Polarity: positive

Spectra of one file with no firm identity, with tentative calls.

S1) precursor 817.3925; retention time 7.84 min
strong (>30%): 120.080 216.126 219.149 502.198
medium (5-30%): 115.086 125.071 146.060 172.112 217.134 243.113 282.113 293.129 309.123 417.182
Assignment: Tentative composition C46H53N6O8+. (p = 0.59).
Peak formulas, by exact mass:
417.182 C26H21N6+
309.123 C18H17N2O3+
293.129 C18H17N2O2+
243.113 C14H15N2O2+
219.149 C13H19N2O+
217.134 C13H17N2O+
216.126 C13H16N2O+•
172.112 C12H14N+
146.060 C9H8NO+
125.071 C6H9N2O+
120.080 C8H10N+
115.086 C5H11N2O+

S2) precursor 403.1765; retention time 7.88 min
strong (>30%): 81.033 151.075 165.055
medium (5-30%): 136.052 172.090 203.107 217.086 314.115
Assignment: Tentatively Magnone a, COc1ccc(C(=O)C2COC(c3ccc(OC)c(OC)c3)C2CO)cc1OC or a related isomer (C22H26O7, [M+H]+). Likely class: Furanoid lignans. (p = 0.52).
Peak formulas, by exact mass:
314.115 C18H18O5+•
217.086 C13H13O3+
165.055 C9H9O3+
151.075 C9H11O2+
81.033 C5H5O+
Candidates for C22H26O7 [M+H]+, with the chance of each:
Magnone a, COc1ccc(C(=O)C2COC(c3ccc(OC)c(OC)c3)C2CO)cc1OC (0.33)
something else (0.67)

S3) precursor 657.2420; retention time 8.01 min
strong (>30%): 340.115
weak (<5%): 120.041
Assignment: Tentative composition C34H38N2NaO10+. (p = 0.83).
Peak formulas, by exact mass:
340.115 C17H19NNaO5+

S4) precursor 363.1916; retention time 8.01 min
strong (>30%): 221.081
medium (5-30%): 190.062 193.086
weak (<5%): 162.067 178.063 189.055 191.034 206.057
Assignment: [M+H]+ of C19H26N2O5; best candidate, uncertain: COc1cc(C=CC(=O)NCCCN2CCCC2=O)cc(OC)c1OC. Likely class: Cinnamic acids and derivatives. (p = 0.68).
Peak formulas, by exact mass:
221.081 C12H13O4+
193.086 C11H13O3+
190.062 C11H10O3+•
Candidates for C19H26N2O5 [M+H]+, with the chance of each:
COc1cc(C=CC(=O)NCCCN2CCCC2=O)cc(OC)c1OC (0.68)
COc1cc(C=CC(=O)N2CCC(N(C)C)CC2=O)cc(OC)c1OC (0.03)
something else (0.29)

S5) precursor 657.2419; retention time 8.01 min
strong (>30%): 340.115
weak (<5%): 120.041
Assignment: Tentative composition C34H38N2NaO10+. (p = 0.83).
Peak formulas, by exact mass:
340.115 C17H19NNaO5+

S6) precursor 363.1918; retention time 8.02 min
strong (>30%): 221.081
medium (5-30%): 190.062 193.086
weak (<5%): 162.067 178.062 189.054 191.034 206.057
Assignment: [M+H]+ of C19H26N2O5; best candidate, uncertain: COc1cc(C=CC(=O)NCCCN2CCCC2=O)cc(OC)c1OC. Likely class: Cinnamic acids and derivatives. (p = 0.68).
Peak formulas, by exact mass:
221.081 C12H13O4+
193.086 C11H13O3+
190.062 C11H10O3+•
Candidates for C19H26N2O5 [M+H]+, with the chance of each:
COc1cc(C=CC(=O)NCCCN2CCCC2=O)cc(OC)c1OC (0.68)
COc1cc(C=CC(=O)N2CCC(N(C)C)CC2=O)cc(OC)c1OC (0.03)
something else (0.29)

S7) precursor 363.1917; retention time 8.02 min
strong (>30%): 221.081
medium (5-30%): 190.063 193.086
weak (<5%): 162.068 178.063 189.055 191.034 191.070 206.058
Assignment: [M+H]+ of C19H26N2O5; best candidate, uncertain: COc1cc(C=CC(=O)NCCCN2CCCC2=O)cc(OC)c1OC. Likely class: Cinnamic acids and derivatives. (p = 0.68).
Peak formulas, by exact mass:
221.081 C12H13O4+
193.086 C11H13O3+
190.063 C11H10O3+•
Candidates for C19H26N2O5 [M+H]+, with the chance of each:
COc1cc(C=CC(=O)NCCCN2CCCC2=O)cc(OC)c1OC (0.68)
COc1cc(C=CC(=O)N2CCC(N(C)C)CC2=O)cc(OC)c1OC (0.03)
something else (0.29)

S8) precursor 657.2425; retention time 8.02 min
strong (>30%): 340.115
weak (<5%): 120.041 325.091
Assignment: Tentative composition C34H38N2NaO10+. (p = 0.83).
Peak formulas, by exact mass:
340.115 C17H19NNaO5+

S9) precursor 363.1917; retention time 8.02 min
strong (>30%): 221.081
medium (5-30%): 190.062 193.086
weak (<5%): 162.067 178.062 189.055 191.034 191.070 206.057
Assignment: [M+H]+ of C19H26N2O5; best candidate, uncertain: COc1cc(C=CC(=O)NCCCN2CCCC2=O)cc(OC)c1OC. Likely class: Cinnamic acids and derivatives. (p = 0.68).
Peak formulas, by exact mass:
221.081 C12H13O4+
193.086 C11H13O3+
190.062 C11H10O3+•
Candidates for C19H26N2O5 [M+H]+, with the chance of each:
COc1cc(C=CC(=O)NCCCN2CCCC2=O)cc(OC)c1OC (0.68)
COc1cc(C=CC(=O)N2CCC(N(C)C)CC2=O)cc(OC)c1OC (0.03)
something else (0.29)

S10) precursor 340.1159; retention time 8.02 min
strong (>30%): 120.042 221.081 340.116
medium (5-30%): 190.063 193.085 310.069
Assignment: Likely Piperlongumine, COc1cc(C=CC(=O)N2CCC=CC2=O)cc(OC)c1OC (C17H19NO5, [M+Na]+). Likely class: Cinnamic acids and derivatives. (p = 0.83).
Peak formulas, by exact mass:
340.116 C17H19NNaO5+ (precursor)
310.069 C15H13NNaO5+ (C2H6 lost)
221.081 C12H13O4+ (*C(=O)C=Cc1cc(OC)c(OC)c(OC)c1)
193.085 C11H13O3+ (*C=Cc1cc(OC)c(OC)c(OC)c1)
190.063 C12H9NNa+
120.042 C5H7NNaO+
Candidates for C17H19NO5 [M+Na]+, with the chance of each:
Piperlongumine, COc1cc(C=CC(=O)N2CCC=CC2=O)cc(OC)c1OC (0.83)
COc1cc(C=CC(=O)N2C=CC(=O)CC2)cc(OC)c1OC (0.03)
something else (0.14)

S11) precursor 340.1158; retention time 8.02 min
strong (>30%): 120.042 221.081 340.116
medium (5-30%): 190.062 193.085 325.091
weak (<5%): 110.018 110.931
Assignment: Likely Piperlongumine, COc1cc(C=CC(=O)N2CCC=CC2=O)cc(OC)c1OC (C17H19NO5, [M+Na]+). Likely class: Cinnamic acids and derivatives. (p = 0.83).
Peak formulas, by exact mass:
340.116 C17H19NNaO5+ (precursor)
221.081 C12H13O4+ (*C(=O)C=Cc1cc(OC)c(OC)c(OC)c1)
193.085 C11H13O3+ (*C=Cc1cc(OC)c(OC)c(OC)c1)
190.062 C12H9NNa+
120.042 C5H7NNaO+
Candidates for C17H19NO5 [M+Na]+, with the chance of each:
Piperlongumine, COc1cc(C=CC(=O)N2CCC=CC2=O)cc(OC)c1OC (0.83)
COc1cc(C=CC(=O)N2C=CC(=O)CC2)cc(OC)c1OC (0.03)
something else (0.14)

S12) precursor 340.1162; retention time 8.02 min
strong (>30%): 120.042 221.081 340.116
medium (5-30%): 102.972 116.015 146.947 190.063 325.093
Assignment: Likely Piperlongumine, COc1cc(C=CC(=O)N2CCC=CC2=O)cc(OC)c1OC (C17H19NO5, [M+Na]+). Likely class: Cinnamic acids and derivatives. (p = 0.82).
Peak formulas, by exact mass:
340.116 C17H19NNaO5+ (precursor)
221.081 C12H13O4+ (*C(=O)C=Cc1cc(OC)c(OC)c(OC)c1)
190.063 C12H9NNa+
120.042 C5H7NNaO+
Candidates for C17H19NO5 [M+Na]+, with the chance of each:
Piperlongumine, COc1cc(C=CC(=O)N2CCC=CC2=O)cc(OC)c1OC (0.82)
COc1cc(C=CC(=O)N2C=CC(=O)CC2)cc(OC)c1OC (0.03)
something else (0.15)

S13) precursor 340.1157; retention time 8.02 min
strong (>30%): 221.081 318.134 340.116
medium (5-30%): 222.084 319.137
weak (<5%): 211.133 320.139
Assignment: C17H19NNaO5+; most likely C17H19NO5 as [M+Na]+. No structure assigned. Much of the strong signal is not assigned to this ion.

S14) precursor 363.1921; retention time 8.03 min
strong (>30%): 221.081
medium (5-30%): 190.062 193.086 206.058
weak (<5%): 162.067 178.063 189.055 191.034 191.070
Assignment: [M+H]+ of C19H26N2O5; best candidate, uncertain: COc1cc(C=CC(=O)NCCCN2CCCC2=O)cc(OC)c1OC. Likely class: Cinnamic acids and derivatives. (p = 0.68).
Peak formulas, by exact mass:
221.081 C12H13O4+
193.086 C11H13O3+
190.062 C11H10O3+•
Candidates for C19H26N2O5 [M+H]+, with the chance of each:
COc1cc(C=CC(=O)NCCCN2CCCC2=O)cc(OC)c1OC (0.68)
COc1cc(C=CC(=O)N2CCC(N(C)C)CC2=O)cc(OC)c1OC (0.03)
something else (0.29)

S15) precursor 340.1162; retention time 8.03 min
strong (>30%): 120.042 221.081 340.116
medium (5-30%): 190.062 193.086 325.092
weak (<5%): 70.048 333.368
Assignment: Likely Piperlongumine, COc1cc(C=CC(=O)N2CCC=CC2=O)cc(OC)c1OC (C17H19NO5, [M+Na]+). Likely class: Cinnamic acids and derivatives. (p = 0.83).
Peak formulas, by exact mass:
340.116 C17H19NNaO5+ (precursor)
221.081 C12H13O4+ (*C(=O)C=Cc1cc(OC)c(OC)c(OC)c1)
193.086 C11H13O3+ (*C=Cc1cc(OC)c(OC)c(OC)c1)
190.062 C12H9NNa+
120.042 C5H7NNaO+
Candidates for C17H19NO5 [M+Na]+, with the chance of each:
Piperlongumine, COc1cc(C=CC(=O)N2CCC=CC2=O)cc(OC)c1OC (0.83)
COc1cc(C=CC(=O)N2C=CC(=O)CC2)cc(OC)c1OC (0.03)
something else (0.14)

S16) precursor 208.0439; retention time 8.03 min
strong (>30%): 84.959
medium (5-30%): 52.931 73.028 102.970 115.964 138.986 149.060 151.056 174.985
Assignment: Likely inorganic or metal-containing ion. (p = 0.80)

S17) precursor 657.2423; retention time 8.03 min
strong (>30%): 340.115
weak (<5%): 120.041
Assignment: Tentative composition C34H38N2NaO10+. (p = 0.83).
Peak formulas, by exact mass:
340.115 C17H19NNaO5+

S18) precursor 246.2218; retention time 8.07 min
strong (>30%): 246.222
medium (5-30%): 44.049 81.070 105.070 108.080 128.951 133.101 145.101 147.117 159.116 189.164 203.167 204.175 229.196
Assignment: C17H28N+; most likely C17H27N as [M+H]+. No structure assigned. (p = 0.72).
Peak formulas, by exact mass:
246.222 C17H28N+ (precursor)
229.196 C17H25+ (NH3 lost)
204.175 C14H22N+ (C3H6 lost)
203.167 C14H21N+•
189.164 C14H21+ (C3H7N lost)
159.116 C12H15+ (C5H13N lost)
147.117 C11H15+ (C6H13N lost)
145.101 C11H13+
133.101 C10H13+
108.080 C7H10N+
105.070 C8H9+
81.070 C6H9+
44.049 C2H6N+

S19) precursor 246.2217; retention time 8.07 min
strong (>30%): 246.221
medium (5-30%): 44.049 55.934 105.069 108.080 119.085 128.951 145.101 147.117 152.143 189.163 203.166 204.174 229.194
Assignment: C17H28N+; most likely C17H27N as [M+H]+. No structure assigned. (p = 0.74).
Peak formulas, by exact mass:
246.221 C17H28N+ (precursor)
229.194 C17H25+ (NH3 lost)
204.174 C14H22N+ (C3H6 lost)
203.166 C14H21N+•
189.163 C14H21+ (C3H7N lost)
152.143 C10H18N+ (C7H10 lost)
147.117 C11H15+ (C6H13N lost)
145.101 C11H13+
119.085 C9H11+
108.080 C7H10N+
105.069 C8H9+
44.049 C2H6N+

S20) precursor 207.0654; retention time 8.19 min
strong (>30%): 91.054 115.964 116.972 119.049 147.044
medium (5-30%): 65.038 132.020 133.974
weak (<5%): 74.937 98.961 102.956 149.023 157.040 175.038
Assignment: Ion formula C11H11O4+; adduct and structure open. Much of the strong signal is not assigned to this ion.

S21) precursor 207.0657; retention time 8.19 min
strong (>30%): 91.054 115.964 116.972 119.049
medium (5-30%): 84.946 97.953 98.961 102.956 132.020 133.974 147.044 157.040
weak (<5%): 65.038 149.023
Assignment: Ion formula C11H11O4+; adduct and structure open. Much of the strong signal is not assigned to this ion.

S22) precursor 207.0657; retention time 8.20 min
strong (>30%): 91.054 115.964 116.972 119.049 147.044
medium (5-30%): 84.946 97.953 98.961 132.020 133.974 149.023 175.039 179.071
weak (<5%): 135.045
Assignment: Ion formula C11H11O4+; adduct and structure open. (p = 1.00).
Peak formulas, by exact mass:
179.071 C10H11O3+ (CO lost)
175.039 C10H7O3+ (CH4O lost)
149.023 C8H5O3+ (C3H6O lost)
147.044 C9H7O2+ (C2H4O2 lost)
135.045 C8H7O2+ (C3H4O2 lost)
119.049 C8H7O+ (C3H4O3 lost)
91.054 C7H7+
Candidates, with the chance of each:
Sinapic acid, COc1cc(C=CC(=O)O)cc(OC)c1O as [M+H-H2O]+ (0.30)
3-(4-hydroxy-3,5-dimethoxyphenyl)prop-2-ynal, COc1cc(C#CC=O)cc(OC)c1O as [M+H]+ (0.06)
something else (0.64)

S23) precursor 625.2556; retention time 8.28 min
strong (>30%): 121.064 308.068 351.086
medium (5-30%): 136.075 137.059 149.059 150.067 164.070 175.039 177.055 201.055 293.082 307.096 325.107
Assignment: [M+H]+ of C36H36N2O8; probably Grossamide or its isomer, COc1cc(C2Oc3c(OC)cc(C=CC(=O)NCCc4ccc(O)cc4)cc3C2C(=O)NCCc2ccc(O)cc2)ccc1O or a near isomer. Likely class: 2-arylbenzofuran flavonoids. (p = 0.83).
Peak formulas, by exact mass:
351.086 C20H15O6+
325.107 C19H17O5+
308.068 C18H12O5+•
307.096 C19H15O4+
201.055 C12H9O3+
177.055 C10H9O3+
175.039 C10H7O3+
164.070 C9H10NO2+
149.059 C9H9O2+
137.059 C8H9O2+
136.075 C8H10NO+
121.064 C8H9O+
Candidates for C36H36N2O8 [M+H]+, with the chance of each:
Grossamide or its isomer, COc1cc(C2Oc3c(OC)cc(C=CC(=O)NCCc4ccc(O)cc4)cc3C2C(=O)NCCc2ccc(O)cc2)ccc1O (0.35)
COc1cc(C=C(C(=O)NCCc2ccc(O)cc2)C(=Cc2ccc(O)c(OC)c2)C(=O)NCCc2ccc(O)cc2)ccc1O (0.05)
COc1cc(O)cc(C2Oc3c(OC)cc(C=CC(=O)NCCc4ccc(O)cc4)cc3C2C(=O)NCCc2ccc(O)cc2)c1 (0.03)
something else (0.57)

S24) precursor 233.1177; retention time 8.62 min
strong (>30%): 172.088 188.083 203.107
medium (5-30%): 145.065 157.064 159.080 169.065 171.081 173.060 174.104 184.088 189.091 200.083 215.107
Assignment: C14H17O3+; most likely C14H16O3 as [M+H]+. No structure assigned. (p = 0.71).
Peak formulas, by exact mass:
215.107 C14H15O2+ (H2O lost)
203.107 C13H15O2+ (CH2O lost)
200.083 C13H12O2+•
189.091 C12H13O2+ (C2H4O lost)
188.083 C12H12O2+•
184.088 C13H12O+•
174.104 C12H14O+•
173.060 C11H9O2+ (C3H8O lost)
172.088 C12H12O+•
171.081 C12H11O+ (C2H6O2 lost)
169.065 C12H9O+ (C2H8O2 lost)
159.080 C11H11O+ (C3H6O2 lost)
157.064 C11H9O+ (C3H8O2 lost)
145.065 C10H9O+ (C4H8O2 lost)

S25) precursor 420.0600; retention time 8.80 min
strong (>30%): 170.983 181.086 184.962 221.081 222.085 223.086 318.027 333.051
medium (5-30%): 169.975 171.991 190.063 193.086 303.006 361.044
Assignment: Formula candidates: C18H15ClN3O7+ (85% of fragment height).

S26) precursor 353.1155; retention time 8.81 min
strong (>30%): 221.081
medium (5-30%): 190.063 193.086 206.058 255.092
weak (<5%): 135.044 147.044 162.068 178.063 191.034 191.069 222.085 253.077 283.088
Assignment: Likely calcium adduct ion: CaC15H23NO6+. (p = 0.51)

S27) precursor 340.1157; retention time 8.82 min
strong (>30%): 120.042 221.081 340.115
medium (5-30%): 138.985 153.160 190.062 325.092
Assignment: Likely Piperlongumine, COc1cc(C=CC(=O)N2CCC=CC2=O)cc(OC)c1OC (C17H19NO5, [M+Na]+). Likely class: Cinnamic acids and derivatives. (p = 0.82).
Peak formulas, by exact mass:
340.115 C17H19NNaO5+ (precursor)
325.092 C16H16NNaO5+•
221.081 C12H13O4+ (*C(=O)C=Cc1cc(OC)c(OC)c(OC)c1)
190.062 C12H9NNa+
120.042 C5H7NNaO+
Candidates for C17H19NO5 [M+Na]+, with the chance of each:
Piperlongumine, COc1cc(C=CC(=O)N2CCC=CC2=O)cc(OC)c1OC (0.82)
COc1cc(C=CC(=O)N2C=CC(=O)CC2)cc(OC)c1OC (0.03)
something else (0.15)

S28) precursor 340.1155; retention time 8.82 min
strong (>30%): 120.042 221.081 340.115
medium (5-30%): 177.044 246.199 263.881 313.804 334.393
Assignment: [M+Na]+ of C17H19NO5; best candidate, uncertain: Piperlongumine, COc1cc(C=CC(=O)N2CCC=CC2=O)cc(OC)c1OC. (p = 0.56).
Peak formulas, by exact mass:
340.115 C17H19NNaO5+ (precursor)
221.081 C12H13O4+
120.042 C5H7NNaO+
Candidates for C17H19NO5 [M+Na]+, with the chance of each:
Piperlongumine, COc1cc(C=CC(=O)N2CCC=CC2=O)cc(OC)c1OC (0.56)
something else (0.44)

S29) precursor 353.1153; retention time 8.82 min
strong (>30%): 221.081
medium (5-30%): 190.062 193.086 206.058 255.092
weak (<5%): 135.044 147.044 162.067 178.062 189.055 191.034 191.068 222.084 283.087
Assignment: Likely calcium adduct ion: CaC15H23NO6+. (p = 0.51)
